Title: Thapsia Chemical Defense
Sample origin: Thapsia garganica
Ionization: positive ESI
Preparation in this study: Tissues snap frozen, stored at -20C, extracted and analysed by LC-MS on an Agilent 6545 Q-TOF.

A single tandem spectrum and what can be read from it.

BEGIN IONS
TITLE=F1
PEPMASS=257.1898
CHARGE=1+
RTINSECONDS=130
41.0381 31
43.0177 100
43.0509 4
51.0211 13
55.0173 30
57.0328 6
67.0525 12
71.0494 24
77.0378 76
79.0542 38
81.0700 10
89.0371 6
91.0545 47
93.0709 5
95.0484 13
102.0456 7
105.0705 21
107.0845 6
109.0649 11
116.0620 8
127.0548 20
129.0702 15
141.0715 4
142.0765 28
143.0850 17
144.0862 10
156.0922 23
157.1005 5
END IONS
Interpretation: C18H25O+; most likely C18H24O as [M+H]+. No structure assigned. Confidence 0.79.
Peak assignments: 41.0381 C3H5+; 43.0177 C2H3O+; 55.0173 C3H3O+; 57.0328 C3H5O+; 71.0494 C4H7O+; 77.0378 C6H5+; 79.0542 C6H7+; 81.0700 C6H9+; 89.0371 C7H5+; 91.0545 C7H7+; 95.0484 C6H7O+; 105.0705 C8H9+; 107.0845 C8H11+; 109.0649 C7H9O+; 127.0548 C10H7+; 129.0702 C10H9+; 142.0765 C11H10+•; 143.0850 C11H11+; 156.0922 C12H12+•; 157.1005 C12H13+
